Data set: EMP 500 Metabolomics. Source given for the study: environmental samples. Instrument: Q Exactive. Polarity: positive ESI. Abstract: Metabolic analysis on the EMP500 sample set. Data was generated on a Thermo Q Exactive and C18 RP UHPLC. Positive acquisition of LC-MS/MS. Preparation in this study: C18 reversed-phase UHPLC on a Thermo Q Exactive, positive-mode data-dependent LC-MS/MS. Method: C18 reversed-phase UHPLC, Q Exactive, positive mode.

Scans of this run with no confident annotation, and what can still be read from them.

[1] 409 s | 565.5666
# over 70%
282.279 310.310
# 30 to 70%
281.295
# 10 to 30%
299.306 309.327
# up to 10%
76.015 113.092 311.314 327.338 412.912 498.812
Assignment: [M+H]+ of C36H72N2O2; probably N-[2-(hexadecanoylamino)ethyl]octadecanamide, CCCCCCCCCCCCCCCCCC(=O)NCCNC(=O)CCCCCCCCCCCCCCC or a near isomer. Class: Fatty Acyls.
Assigned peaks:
m/z 327.338 C20H43N2O+
m/z 310.310 C20H40NO+
m/z 309.327 C20H41N2+
m/z 299.306 C18H39N2O+
m/z 282.279 C18H36NO+
m/z 281.295 C18H37N2+
Chance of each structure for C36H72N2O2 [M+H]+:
N-[2-(hexadecanoylamino)ethyl]octadecanamide, CCCCCCCCCCCCCCCCCC(=O)NCCNC(=O)CCCCCCCCCCCCCCC, p=0.73
something else, p=0.27

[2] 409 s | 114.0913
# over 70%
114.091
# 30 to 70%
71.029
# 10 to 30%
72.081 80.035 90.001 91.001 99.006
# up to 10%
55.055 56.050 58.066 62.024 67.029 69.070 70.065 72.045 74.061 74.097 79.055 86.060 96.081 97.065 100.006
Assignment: Composition C6H12NO+; not identified further.

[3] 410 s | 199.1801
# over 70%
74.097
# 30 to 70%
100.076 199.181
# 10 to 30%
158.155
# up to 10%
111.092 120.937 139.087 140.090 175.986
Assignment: C11H23N2O+; most likely C11H22N2O as [M+H]+. No structure assigned.
Assigned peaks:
m/z 199.181 C11H23N2O+ precursor
m/z 158.155 C9H20NO+ (loss of C2H3N)
m/z 111.092 C6H11N2+ (loss of C5H12O)
m/z 100.076 C5H10NO+ (loss of C6H13N)
m/z 74.097 C4H12N+ (loss of C7H11NO)
Chance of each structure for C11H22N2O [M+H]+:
3-cyclohexyl-1,1-diethylurea, CCN(CC)C(=O)NC1CCCCC1, p=0.36
something else, p=0.64

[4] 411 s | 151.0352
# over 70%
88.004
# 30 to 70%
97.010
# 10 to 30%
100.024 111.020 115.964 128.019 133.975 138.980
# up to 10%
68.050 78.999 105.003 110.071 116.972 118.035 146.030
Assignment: Probably not a sample metabolite as such: magnesium adduct ion, MgC5H7N2O2+. This scan alone may not settle the call.

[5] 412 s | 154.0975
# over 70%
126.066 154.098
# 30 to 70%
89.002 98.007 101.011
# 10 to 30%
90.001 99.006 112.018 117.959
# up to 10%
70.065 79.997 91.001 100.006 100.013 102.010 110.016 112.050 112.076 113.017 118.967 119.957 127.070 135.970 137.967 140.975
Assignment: C7H12N3O+; most likely C7H11N3O as [M+H]+. No structure assigned. Some main peaks are unassigned, so the spectrum may be mixed.

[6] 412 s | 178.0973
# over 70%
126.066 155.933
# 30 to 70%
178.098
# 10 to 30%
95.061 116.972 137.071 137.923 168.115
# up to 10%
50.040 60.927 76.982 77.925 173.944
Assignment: Ion formula probably C9H12N3O+.
Assigned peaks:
m/z 178.098 C9H12N3O+ precursor
m/z 137.071 C7H9N2O+ (loss of C2H3N)
m/z 126.066 C5H8N3O+ (loss of C4H4)
m/z 95.061 C5H7N2+ (loss of C4H5NO)

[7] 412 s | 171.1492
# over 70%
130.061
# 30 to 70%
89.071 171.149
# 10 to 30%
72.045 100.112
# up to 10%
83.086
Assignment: C9H19N2O+; most likely C9H18N2O as [M+H]+. No structure assigned.

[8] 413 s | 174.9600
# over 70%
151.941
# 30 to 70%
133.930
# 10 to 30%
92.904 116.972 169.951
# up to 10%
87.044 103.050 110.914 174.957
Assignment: Reads as inorganic or metal-containing ion.

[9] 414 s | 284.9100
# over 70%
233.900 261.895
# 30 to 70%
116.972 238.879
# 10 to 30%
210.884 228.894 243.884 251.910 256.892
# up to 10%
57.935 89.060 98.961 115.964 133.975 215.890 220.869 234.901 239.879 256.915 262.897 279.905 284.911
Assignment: Reads as inorganic or metal-containing ion.

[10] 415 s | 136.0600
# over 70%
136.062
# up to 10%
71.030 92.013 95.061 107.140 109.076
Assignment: Ion formula probably C4H10NO4+. This scan alone may not settle the call.

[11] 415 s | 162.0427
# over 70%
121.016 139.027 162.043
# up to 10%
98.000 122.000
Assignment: Probably not a sample metabolite as such: calcium adduct ion, CaC2H10N4O2+.

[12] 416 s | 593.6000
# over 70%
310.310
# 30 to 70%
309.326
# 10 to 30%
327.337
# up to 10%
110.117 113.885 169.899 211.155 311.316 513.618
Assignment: [M+H]+ of C38H76N2O2; probably CCCCCCCCCCCCCCCCCC(=O)NCCNC(=O)CCCCCCCCCCCCCCCCC or a near isomer. Class: Fatty Acyls.
Assigned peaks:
m/z 327.337 C20H43N2O+
m/z 310.310 C20H40NO+
m/z 309.326 C20H41N2+
Chance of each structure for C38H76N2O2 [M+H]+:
CCCCCCCCCCCCCCCCCC(=O)NCCNC(=O)CCCCCCCCCCCCCCCCC, p=0.75
something else, p=0.25

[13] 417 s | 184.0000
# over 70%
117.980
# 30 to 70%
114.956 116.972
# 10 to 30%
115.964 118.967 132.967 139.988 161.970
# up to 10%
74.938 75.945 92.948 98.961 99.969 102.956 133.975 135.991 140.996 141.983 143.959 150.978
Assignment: Reads as inorganic or metal-containing ion.

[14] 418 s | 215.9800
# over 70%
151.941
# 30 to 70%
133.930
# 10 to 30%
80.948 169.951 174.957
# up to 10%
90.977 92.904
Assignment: Reads as inorganic or metal-containing ion.

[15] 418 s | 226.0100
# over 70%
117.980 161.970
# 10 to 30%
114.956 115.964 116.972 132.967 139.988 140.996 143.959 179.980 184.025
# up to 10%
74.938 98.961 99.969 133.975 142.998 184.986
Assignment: Reads as inorganic or metal-containing ion.
